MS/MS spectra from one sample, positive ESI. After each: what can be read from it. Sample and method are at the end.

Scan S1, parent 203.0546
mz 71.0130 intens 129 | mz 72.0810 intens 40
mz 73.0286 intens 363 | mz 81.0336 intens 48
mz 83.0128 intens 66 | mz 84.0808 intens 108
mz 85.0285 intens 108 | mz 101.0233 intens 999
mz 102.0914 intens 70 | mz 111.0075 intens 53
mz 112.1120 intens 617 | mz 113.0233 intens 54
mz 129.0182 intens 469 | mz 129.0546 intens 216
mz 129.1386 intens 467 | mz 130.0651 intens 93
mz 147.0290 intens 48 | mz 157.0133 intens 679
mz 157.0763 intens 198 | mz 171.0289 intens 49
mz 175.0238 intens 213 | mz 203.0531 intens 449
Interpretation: Precursor loses C2H4 to 175.0238, C2H6O to 157.0133, C2H2O3 to 129.0546, C5H8O4 to 71.0130. Low-mass fragments fit 157.0133 C6H5O5+, 129.0546 C6H9O3+, 129.0182 C5H5O4+, 113.0233 C5H5O3+, 111.0075 C5H3O3+, 101.0233 C4H5O3+, 85.0285 C4H5O2+, 83.0128 C4H3O2+, 73.0286 C3H5O2+, 71.0130 C3H3O2+. No confident formula. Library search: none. It comes off at 1.5 min.

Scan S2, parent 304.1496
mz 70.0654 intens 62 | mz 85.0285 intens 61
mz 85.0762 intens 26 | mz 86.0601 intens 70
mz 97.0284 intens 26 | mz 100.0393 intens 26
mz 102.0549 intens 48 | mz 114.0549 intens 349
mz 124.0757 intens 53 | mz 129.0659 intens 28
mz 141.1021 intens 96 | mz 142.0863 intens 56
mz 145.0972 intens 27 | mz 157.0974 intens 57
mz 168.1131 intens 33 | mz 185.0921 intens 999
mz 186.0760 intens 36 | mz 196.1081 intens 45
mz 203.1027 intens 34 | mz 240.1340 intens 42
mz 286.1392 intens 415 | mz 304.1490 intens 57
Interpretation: Likely Nicotianamine, NC(CCNC(CCN1CCC1C(=O)O)C(=O)O)C(=O)O (C12H21N3O6, [M+H]+). Class: Carboxylic acids and derivatives. Estimated probability 0.75. It comes off at 1.4 min.
Ranked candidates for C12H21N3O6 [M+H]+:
- Nicotianamine, NC(CCNC(CCN1CCC1C(=O)O)C(=O)O)C(=O)O, p=0.75
- not listed, p=0.25
Assigned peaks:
- 70.0654: C4H8N+
- 85.0285: C4H5O2+
- 86.0601: C4H8NO+
- 102.0549: C4H8NO2+
- 114.0549: C5H8NO2+ (*CN1CCC1C(=O)O)
- 124.0757: C7H10NO+
- 141.1021: C7H13N2O+
- 142.0863: C7H12NO2+
- 157.0974: C7H13N2O2+
- 185.0921: C8H13N2O3+
- 196.1081: C9H14N3O2+
- 240.1340: C11H18N3O3+
- 286.1392: C12H20N3O5+
- 304.1490: precursor

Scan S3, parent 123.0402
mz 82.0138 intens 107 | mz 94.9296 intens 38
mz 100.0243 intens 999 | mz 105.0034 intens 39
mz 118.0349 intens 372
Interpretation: Reads as magnesium adduct ion (MgC4H7N2O+). Estimated probability 0.89. It comes off at 1.0 min.

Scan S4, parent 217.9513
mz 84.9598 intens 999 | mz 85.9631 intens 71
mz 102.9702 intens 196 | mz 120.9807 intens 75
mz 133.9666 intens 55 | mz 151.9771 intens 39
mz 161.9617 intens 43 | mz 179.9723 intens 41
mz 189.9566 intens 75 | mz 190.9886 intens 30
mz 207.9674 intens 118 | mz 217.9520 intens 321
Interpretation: Likely inorganic or metal-containing ion. Estimated probability 0.80. It comes off at 0.9 min.

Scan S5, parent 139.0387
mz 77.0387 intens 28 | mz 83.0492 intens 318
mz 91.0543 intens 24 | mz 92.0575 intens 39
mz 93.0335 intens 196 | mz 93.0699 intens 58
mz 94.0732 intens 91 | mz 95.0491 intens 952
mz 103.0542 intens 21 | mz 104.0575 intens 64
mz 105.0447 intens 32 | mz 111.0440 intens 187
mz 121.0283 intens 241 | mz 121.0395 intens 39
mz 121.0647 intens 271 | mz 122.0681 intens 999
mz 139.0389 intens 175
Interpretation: Ion formula C7H7O3+; adduct and structure open. Possibly formed in the source. Estimated probability 1.00. It comes off at 1.7 min.
Assigned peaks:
- 83.0492: C5H7O+
- 93.0335: C6H5O+
- 95.0491: C6H7O+
- 111.0440: C6H7O2+
- 121.0283: C7H5O2+
- 139.0389: precursor

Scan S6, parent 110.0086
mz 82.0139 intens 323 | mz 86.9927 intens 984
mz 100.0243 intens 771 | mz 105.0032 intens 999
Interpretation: Reads as magnesium adduct ion (MgC3H4NO2+). Estimated probability 0.96. It comes off at 0.9 min.

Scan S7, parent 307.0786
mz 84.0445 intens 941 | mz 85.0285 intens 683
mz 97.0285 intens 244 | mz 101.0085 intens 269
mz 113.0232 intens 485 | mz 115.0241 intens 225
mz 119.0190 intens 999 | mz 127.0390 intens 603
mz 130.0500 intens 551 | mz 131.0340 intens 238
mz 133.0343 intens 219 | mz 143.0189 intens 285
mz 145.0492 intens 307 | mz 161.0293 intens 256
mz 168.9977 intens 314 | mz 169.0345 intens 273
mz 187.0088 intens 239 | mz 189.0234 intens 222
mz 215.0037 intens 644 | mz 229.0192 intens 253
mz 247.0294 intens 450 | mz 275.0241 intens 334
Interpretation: Low-mass fragments fit 131.0340 C5H7O4+, 130.0500 C5H8NO3+, 127.0390 C6H7O3+, 113.0232 C5H5O3+, 97.0285 C5H5O2+, 85.0285 C4H5O2+, 84.0445 C4H6NO+. No confident formula. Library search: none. It comes off at 1.3 min.

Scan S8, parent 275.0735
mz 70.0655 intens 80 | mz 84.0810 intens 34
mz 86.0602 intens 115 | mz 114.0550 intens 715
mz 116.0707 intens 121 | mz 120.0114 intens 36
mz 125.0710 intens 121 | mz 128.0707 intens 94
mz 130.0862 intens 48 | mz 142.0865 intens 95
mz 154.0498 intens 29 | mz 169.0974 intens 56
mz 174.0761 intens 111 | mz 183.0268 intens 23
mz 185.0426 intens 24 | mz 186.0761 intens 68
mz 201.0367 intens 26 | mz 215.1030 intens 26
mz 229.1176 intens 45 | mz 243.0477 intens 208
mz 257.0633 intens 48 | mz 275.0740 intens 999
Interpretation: Precursor loses CH4O to 243.0477. Low-mass fragments fit 128.0707 C6H10NO2+, 125.0710 C6H9N2O+, 116.0707 C5H10NO2+, 114.0550 C5H8NO2+, 86.0602 C4H8NO+, 70.0655 C4H8N+. Formula candidates: C7H11N6O6+ 0.10. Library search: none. It comes off at 1.8 min.

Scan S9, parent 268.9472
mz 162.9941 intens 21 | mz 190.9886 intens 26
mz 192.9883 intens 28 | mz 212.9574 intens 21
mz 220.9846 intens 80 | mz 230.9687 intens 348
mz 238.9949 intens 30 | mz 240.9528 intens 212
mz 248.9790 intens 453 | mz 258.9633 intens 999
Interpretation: Likely inorganic or metal-containing ion. Estimated probability 0.80. It comes off at 1.0 min.

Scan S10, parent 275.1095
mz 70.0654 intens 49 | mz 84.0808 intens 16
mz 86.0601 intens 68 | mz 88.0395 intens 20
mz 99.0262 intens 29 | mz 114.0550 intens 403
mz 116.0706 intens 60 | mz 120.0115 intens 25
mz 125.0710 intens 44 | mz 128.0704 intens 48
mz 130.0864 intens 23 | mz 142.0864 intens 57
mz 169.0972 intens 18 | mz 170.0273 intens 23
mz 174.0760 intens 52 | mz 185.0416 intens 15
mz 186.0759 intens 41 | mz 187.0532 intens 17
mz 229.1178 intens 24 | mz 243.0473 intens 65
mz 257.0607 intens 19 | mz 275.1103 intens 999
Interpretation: Low-mass fragments fit 128.0704 C6H10NO2+, 125.0710 C6H9N2O+, 116.0706 C5H10NO2+, 114.0550 C5H8NO2+, 86.0601 C4H8NO+, 70.0654 C4H8N+. Formula candidates: C8H15N6O5+ 0.23. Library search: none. It comes off at 1.8 min.

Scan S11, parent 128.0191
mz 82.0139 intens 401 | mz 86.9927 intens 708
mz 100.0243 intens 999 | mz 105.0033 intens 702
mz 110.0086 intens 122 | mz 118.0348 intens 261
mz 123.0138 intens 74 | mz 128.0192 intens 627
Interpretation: Reads as magnesium adduct ion (MgC3H6NO3+). Estimated probability 0.73. It comes off at 0.9 min.

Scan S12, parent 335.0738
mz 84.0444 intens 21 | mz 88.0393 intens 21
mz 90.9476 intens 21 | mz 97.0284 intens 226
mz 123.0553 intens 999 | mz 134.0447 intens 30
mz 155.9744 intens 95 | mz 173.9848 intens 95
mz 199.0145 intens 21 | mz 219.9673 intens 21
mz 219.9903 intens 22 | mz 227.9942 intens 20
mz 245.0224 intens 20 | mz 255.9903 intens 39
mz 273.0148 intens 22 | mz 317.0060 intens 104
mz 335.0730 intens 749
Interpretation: Low-mass fragments fit 123.0553 C6H7N2O+, 97.0284 C5H5O2+. No confident formula. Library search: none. It comes off at 1.4 min.

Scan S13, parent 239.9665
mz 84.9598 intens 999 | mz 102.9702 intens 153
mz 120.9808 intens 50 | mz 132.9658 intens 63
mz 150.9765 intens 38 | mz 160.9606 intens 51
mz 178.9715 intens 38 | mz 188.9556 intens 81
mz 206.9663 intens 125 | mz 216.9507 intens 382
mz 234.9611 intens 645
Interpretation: Likely inorganic or metal-containing ion. Estimated probability 0.80. It comes off at 0.9 min.

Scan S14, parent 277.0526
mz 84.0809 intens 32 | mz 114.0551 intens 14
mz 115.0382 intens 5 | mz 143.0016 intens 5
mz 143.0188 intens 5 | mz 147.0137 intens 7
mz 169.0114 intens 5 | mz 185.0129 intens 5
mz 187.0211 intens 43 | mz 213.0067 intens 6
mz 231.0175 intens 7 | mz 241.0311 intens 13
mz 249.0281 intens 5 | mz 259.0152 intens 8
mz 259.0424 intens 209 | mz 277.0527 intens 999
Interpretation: Precursor loses H2O to 259.0424. Low-mass fragments fit 114.0551 C5H8NO2+. No confident formula. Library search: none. It comes off at 1.6 min.

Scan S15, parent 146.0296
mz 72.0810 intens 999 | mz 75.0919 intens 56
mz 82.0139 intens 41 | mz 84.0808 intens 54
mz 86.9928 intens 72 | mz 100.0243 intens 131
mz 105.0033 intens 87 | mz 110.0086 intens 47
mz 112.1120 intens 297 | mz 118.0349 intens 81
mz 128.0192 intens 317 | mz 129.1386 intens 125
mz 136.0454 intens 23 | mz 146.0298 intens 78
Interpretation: Reads as magnesium adduct ion (MgC3H8NO4+). Estimated probability 0.55. It comes off at 0.9 min.

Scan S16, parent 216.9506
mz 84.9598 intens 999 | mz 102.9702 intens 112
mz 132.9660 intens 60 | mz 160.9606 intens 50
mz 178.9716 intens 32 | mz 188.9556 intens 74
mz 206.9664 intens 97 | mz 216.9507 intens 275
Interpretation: Likely inorganic or metal-containing ion. Estimated probability 0.80. It comes off at 1.0 min.

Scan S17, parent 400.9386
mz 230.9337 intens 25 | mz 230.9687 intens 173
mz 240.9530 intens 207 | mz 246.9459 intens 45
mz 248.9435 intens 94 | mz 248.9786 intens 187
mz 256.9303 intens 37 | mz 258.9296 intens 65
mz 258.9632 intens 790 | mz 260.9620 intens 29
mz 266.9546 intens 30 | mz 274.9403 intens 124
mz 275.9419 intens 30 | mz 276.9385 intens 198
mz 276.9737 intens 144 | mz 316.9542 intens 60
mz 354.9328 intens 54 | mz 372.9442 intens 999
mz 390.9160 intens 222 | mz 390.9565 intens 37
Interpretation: Likely inorganic or metal-containing ion. Estimated probability 0.80. It comes off at 1.0 min.

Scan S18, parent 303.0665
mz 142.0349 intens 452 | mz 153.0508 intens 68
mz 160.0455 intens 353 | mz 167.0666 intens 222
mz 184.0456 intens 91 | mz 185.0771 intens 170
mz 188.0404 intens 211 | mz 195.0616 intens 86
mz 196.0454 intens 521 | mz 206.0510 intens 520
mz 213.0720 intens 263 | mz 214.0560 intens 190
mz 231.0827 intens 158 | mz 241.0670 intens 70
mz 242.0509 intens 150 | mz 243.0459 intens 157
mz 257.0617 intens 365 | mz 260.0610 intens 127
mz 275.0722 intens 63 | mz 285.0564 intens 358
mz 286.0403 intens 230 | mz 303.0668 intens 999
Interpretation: Precursor loses NH3 to 286.0403, H2O to 285.0564, CH2O2 to 257.0617, C2H4O2 to 243.0459. No confident formula. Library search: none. It comes off at 1.4 min.

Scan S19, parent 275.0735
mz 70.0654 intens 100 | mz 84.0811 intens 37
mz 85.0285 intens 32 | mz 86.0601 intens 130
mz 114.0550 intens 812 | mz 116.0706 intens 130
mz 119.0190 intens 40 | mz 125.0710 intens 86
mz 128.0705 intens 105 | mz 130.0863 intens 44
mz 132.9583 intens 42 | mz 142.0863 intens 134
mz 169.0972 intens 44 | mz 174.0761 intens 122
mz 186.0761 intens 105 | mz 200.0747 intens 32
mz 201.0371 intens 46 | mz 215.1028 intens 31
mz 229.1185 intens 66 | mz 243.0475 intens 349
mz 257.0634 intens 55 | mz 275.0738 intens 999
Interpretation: Precursor loses CH4O to 243.0475. Low-mass fragments fit 128.0705 C6H10NO2+, 125.0710 C6H9N2O+, 116.0706 C5H10NO2+, 114.0550 C5H8NO2+, 86.0601 C4H8NO+, 70.0654 C4H8N+. Formula candidates: C7H11N6O6+ 0.08. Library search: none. It comes off at 1.6 min.

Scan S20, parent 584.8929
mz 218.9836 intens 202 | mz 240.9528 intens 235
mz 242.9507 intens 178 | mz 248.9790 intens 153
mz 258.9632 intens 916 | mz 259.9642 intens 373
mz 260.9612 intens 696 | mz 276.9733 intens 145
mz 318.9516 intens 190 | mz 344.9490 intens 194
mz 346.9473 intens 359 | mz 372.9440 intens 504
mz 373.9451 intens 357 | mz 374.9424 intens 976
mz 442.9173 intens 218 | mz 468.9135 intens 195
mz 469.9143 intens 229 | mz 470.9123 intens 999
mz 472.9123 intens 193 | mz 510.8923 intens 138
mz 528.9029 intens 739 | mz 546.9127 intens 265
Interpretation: Likely inorganic or metal-containing ion. Estimated probability 0.80. It comes off at 0.9 min.

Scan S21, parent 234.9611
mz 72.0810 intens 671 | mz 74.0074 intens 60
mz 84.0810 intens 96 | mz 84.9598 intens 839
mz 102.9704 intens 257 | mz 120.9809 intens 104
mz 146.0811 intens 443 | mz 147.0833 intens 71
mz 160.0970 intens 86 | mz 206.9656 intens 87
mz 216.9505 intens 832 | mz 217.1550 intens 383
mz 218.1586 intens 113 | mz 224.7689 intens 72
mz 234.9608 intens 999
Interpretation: Likely inorganic or metal-containing ion. Estimated probability 0.80. It comes off at 1.0 min.

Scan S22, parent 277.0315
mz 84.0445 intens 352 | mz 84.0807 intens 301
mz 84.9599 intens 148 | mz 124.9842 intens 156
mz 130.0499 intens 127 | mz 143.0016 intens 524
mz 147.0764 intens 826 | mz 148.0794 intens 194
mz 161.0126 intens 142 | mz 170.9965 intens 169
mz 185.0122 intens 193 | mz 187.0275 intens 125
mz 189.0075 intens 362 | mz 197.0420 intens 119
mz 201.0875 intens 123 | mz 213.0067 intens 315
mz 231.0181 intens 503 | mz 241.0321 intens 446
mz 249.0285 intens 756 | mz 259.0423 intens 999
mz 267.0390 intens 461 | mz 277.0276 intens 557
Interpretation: Reads as calcium adduct ion (CaC11H13N2O2S+). Estimated probability 0.54. It comes off at 1.7 min.

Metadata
Sample origin: Solanum lycopersicum
Instrument: Q Exactive
Material: Seedling
Method: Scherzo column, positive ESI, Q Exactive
Extract: methanol-water (1:1)
Time: 3 days post planting
Dataset: Tomato Endophyte Positive Mode
Accession: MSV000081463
